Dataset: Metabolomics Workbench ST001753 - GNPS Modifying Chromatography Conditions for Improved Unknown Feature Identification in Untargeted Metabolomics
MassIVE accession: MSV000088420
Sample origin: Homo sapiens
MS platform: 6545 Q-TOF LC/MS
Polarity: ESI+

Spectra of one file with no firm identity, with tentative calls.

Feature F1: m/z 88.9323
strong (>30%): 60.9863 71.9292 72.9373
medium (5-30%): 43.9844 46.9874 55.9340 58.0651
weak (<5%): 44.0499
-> Reads as inorganic or metal-containing ion.

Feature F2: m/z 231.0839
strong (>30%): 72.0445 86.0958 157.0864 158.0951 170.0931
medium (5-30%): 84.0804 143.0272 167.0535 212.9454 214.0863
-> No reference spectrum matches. No confident formula. Fragments with one fitting formula: 84.0804 C5H10N+, 72.0445 C3H6NO+. Often a marker: 84.0804 (lysine or pipecolate immonium); isomers are possible.

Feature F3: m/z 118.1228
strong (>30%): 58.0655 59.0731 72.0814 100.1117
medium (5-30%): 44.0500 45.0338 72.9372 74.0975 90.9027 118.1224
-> [M+H]+ of C6H15NO, probably N,N-Diethylethanolamine, CCN(CC)CCO.
Chance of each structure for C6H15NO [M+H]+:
N,N-Diethylethanolamine, CCN(CC)CCO, p=0.79
other, p=0.21
Peak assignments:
m/z 44.0500 C2H6N+ loss of C4H10O
m/z 45.0338 C2H5O+ loss of C4H11N
m/z 58.0655 C3H8N+ loss of C3H8O
m/z 72.0814 C4H10N+ loss of C2H6O
m/z 100.1117 C6H14N+ loss of H2O
m/z 118.1224 precursor

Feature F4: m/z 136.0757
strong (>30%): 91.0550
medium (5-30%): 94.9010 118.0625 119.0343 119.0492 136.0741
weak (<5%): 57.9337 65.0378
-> Tentative composition C8H10NO+. The call may need more than this one scan.
Peak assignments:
m/z 65.0378 C5H5+ loss of C3H5NO
m/z 91.0550 C7H7+ loss of CH3NO
m/z 119.0492 C8H7O+ loss of NH3
m/z 136.0741 precursor

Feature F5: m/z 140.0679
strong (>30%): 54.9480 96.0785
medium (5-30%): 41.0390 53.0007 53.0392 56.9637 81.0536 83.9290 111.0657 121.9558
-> Tentative composition C5H11NNaO2+. The call may need more than this one scan. Much of the strong signal is not assigned to this ion.

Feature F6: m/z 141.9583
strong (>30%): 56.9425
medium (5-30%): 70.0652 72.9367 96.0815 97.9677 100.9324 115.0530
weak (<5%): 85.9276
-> Reads as inorganic or metal-containing ion.

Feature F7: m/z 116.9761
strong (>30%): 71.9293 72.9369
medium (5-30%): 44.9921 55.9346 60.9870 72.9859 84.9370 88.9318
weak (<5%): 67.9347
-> Reads as inorganic or metal-containing ion.

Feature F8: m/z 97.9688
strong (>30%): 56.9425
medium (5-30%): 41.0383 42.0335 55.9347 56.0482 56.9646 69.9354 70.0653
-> Reads as inorganic or metal-containing ion.

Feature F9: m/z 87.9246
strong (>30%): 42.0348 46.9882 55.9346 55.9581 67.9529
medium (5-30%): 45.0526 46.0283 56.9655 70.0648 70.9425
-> Reads as inorganic or metal-containing ion.

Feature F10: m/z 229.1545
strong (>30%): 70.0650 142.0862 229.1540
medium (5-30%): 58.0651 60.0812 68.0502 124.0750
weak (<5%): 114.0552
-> [M]+ of C11H21N2O3; best candidate, uncertain: Tmap, CC(C(=O)N1CCCC1C(=O)[O-])[N+](C)(C)C. Likely class: Carboxylic acids and derivatives.
Chance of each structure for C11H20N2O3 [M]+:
Tmap, CC(C(=O)N1CCCC1C(=O)[O-])[N+](C)(C)C, p=0.70
other, p=0.30
Peak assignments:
m/z 58.0651 C3H8N+
m/z 60.0812 C3H10N+
m/z 68.0502 C4H6N+
m/z 70.0650 C4H8N+
m/z 114.0552 C5H8NO2+
m/z 124.0750 C7H10NO+
m/z 142.0862 C7H12NO2+ loss of C4H9NO
m/z 229.1540 precursor

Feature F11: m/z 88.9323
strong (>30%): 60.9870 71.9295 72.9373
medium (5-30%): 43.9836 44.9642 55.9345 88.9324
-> Reads as inorganic or metal-containing ion.

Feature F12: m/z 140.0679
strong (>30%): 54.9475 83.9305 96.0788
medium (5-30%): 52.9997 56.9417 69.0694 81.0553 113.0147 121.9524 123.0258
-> Tentative composition C5H11NNaO2+. The call may need more than this one scan.

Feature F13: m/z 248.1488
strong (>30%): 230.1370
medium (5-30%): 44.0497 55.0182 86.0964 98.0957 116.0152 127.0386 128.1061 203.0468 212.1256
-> Likely formula C11H21NO5 ([M+H]+, ion C11H22NO5+).
Chance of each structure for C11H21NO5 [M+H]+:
OCC1OC(O)(CN2CCCCC2)C(O)C1O, p=0.21
other, p=0.79
Peak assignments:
m/z 44.0497 C2H6N+
m/z 55.0182 C3H3O+
m/z 86.0964 C5H12N+
m/z 98.0957 C6H12N+
m/z 127.0386 C6H7O3+
m/z 128.1061 C7H14NO+
m/z 230.1370 C11H20NO4+ loss of H2O

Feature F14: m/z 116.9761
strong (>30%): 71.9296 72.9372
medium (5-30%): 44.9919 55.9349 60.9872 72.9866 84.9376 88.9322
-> Reads as inorganic or metal-containing ion.

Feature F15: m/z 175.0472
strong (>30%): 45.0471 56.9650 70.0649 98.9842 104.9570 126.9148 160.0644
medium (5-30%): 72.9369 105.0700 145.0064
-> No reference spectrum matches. No confident formula.

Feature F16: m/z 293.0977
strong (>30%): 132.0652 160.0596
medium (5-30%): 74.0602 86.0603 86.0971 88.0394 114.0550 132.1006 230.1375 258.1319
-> [M+H]+ of C10H16N2O8, probably EDTA, O=C(O)CN(CCN(CC(=O)O)CC(=O)O)CC(=O)O.
Chance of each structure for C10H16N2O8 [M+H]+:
EDTA, O=C(O)CN(CCN(CC(=O)O)CC(=O)O)CC(=O)O, p=0.85
other, p=0.15
Peak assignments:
m/z 74.0602 C3H8NO+
m/z 86.0603 C4H8NO+
m/z 86.0971 C5H12N+
m/z 88.0394 C3H6NO2+
m/z 114.0550 C5H8NO2+
m/z 132.0652 C5H10NO3+
m/z 132.1006 C6H14NO2+
m/z 160.0596 C6H10NO4+

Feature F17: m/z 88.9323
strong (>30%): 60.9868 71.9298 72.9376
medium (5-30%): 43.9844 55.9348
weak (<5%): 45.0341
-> Reads as inorganic or metal-containing ion.

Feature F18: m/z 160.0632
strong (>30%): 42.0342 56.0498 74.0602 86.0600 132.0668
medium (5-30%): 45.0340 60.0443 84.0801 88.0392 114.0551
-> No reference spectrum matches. No confident formula. Fragments with one fitting formula: 84.0801 C5H10N+, 56.0498 C3H6N+, 42.0342 C2H4N+.

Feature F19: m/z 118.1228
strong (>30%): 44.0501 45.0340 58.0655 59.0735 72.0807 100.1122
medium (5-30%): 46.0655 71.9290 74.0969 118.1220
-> [M+H]+ of C6H15NO, probably N,N-Diethylethanolamine, CCN(CC)CCO.
Chance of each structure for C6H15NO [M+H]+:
N,N-Diethylethanolamine, CCN(CC)CCO, p=0.80
other, p=0.20
Peak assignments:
m/z 44.0501 C2H6N+ loss of C4H10O
m/z 45.0340 C2H5O+ loss of C4H11N
m/z 46.0655 C2H8N+ loss of C4H8O
m/z 58.0655 C3H8N+ loss of C3H8O
m/z 72.0807 C4H10N+ loss of C2H6O
m/z 74.0969 C4H12N+ loss of C2H4O
m/z 100.1122 C6H14N+ loss of H2O
m/z 118.1220 precursor

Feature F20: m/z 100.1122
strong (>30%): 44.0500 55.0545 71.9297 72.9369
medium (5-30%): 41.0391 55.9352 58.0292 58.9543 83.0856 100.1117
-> Likely formula C6H13N ([M+H]+, ion C6H14N+).

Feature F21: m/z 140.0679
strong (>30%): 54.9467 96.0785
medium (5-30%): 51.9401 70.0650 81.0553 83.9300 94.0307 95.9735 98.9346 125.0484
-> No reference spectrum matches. No confident formula. Neutral losses: CO2 to 96.0785. Fragments with one fitting formula: 70.0650 C4H8N+.

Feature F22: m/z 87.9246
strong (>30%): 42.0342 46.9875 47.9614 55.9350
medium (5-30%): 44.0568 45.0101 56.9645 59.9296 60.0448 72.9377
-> Reads as inorganic or metal-containing ion.

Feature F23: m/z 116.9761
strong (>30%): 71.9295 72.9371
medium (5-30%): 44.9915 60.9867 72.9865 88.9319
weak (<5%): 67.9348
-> Reads as inorganic or metal-containing ion.

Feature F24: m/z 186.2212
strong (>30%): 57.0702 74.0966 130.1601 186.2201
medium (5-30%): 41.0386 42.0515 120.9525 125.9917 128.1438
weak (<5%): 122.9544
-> Tentative composition C12H28N+. The call may need more than this one scan.
Peak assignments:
m/z 41.0386 C3H5+
m/z 57.0702 C4H9+
m/z 74.0966 C4H12N+
m/z 128.1438 C8H18N+ loss of C4H10
m/z 186.2201 precursor

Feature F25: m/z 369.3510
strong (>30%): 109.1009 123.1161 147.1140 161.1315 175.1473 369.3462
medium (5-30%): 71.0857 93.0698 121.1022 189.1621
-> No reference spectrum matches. No confident formula. Fragments with one fitting formula: 161.1315 C12H17+, 123.1161 C9H15+, 109.1009 C8H13+, 93.0698 C7H9+, 71.0857 C5H11+.

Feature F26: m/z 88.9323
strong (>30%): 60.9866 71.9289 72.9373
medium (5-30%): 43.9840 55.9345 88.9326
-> Reads as inorganic or metal-containing ion.

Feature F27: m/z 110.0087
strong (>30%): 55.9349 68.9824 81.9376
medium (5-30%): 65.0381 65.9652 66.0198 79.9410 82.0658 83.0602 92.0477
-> Reads as inorganic or metal-containing ion.

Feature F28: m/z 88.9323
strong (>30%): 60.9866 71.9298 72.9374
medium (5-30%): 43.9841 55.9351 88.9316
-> Reads as inorganic or metal-containing ion.

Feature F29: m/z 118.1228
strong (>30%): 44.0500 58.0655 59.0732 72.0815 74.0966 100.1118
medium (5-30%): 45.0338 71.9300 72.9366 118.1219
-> [M+H]+ of C6H15NO, probably N,N-Diethylethanolamine, CCN(CC)CCO.
Chance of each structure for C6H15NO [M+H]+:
N,N-Diethylethanolamine, CCN(CC)CCO, p=0.79
other, p=0.21
Peak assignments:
m/z 44.0500 C2H6N+ loss of C4H10O
m/z 45.0338 C2H5O+ loss of C4H11N
m/z 58.0655 C3H8N+ loss of C3H8O
m/z 72.0815 C4H10N+ loss of C2H6O
m/z 74.0966 C4H12N+ loss of C2H4O
m/z 100.1118 C6H14N+ loss of H2O
m/z 118.1219 precursor

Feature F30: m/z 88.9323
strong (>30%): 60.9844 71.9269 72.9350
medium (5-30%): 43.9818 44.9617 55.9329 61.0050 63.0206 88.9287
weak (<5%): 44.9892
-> Reads as inorganic or metal-containing ion.

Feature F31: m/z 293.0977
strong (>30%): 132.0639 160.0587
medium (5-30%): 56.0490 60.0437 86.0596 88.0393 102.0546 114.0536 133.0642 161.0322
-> Tentative composition C10H17N2O8+. The call may need more than this one scan.

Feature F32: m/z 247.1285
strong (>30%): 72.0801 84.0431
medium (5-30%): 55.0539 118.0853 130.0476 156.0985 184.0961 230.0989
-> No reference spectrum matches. No confident formula. Neutral losses: C5H7NO3 to 118.0853. Fragments with one fitting formula: 118.0853 C5H12NO2+, 72.0801 C4H10N+, 55.0539 C4H7+.

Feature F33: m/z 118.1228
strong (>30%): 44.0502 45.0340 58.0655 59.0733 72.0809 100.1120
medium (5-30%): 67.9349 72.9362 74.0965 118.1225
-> [M+H]+ of C6H15NO, probably N,N-Diethylethanolamine, CCN(CC)CCO.
Chance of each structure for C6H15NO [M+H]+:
N,N-Diethylethanolamine, CCN(CC)CCO, p=0.79
other, p=0.21
Peak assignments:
m/z 44.0502 C2H6N+ loss of C4H10O
m/z 45.0340 C2H5O+ loss of C4H11N
m/z 58.0655 C3H8N+ loss of C3H8O
m/z 72.0809 C4H10N+ loss of C2H6O
m/z 74.0965 C4H12N+ loss of C2H4O
m/z 100.1120 C6H14N+ loss of H2O
m/z 118.1225 precursor

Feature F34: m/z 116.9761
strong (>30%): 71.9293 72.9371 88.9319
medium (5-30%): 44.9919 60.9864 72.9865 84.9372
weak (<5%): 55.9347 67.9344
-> Reads as inorganic or metal-containing ion.
